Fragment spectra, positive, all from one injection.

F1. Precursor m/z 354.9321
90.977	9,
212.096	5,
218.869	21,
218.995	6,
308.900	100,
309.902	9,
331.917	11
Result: Likely inorganic or metal-containing ion. RT = 13.9 min

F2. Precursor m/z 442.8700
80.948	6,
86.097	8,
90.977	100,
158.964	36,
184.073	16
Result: Likely inorganic or metal-containing ion. RT = 13.9 min

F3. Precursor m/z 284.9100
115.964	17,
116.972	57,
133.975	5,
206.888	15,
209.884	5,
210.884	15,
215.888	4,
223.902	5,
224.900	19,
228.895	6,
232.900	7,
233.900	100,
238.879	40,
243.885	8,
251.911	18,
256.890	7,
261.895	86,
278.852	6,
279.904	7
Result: Likely inorganic or metal-containing ion. RT = 13.9 min

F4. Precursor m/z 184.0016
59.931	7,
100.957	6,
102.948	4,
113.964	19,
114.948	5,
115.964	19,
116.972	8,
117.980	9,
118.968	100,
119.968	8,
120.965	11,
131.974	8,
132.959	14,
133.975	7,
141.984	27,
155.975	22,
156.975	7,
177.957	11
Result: Likely inorganic or metal-containing ion. RT = 13.9 min

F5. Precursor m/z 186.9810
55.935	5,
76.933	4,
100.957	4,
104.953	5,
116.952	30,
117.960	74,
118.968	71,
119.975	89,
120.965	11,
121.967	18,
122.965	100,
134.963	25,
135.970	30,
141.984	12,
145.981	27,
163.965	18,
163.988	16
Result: Likely inorganic or metal-containing ion. RT = 13.9 min

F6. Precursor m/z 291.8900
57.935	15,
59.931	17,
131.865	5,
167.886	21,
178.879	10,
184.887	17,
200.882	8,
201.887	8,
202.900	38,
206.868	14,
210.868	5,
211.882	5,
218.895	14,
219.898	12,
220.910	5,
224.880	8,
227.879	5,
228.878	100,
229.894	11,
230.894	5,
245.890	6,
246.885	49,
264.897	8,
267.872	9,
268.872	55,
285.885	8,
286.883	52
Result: Likely inorganic or metal-containing ion. RT = 13.9 min

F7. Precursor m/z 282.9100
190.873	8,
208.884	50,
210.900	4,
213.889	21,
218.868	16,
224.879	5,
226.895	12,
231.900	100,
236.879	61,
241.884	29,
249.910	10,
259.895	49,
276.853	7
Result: Likely inorganic or metal-containing ion. RT = 13.9 min

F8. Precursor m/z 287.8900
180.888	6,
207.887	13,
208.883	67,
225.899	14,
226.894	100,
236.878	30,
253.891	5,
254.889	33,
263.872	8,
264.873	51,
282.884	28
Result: Likely inorganic or metal-containing ion. RT = 13.9 min

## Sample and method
Acquired on: Q Exactive
Study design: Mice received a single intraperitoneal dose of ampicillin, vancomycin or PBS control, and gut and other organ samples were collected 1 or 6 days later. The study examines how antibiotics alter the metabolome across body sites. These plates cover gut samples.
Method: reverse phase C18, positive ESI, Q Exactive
Run type: blank
Title: ABX 3D Mouse Plates 1-16
Keywords: 3DMouse
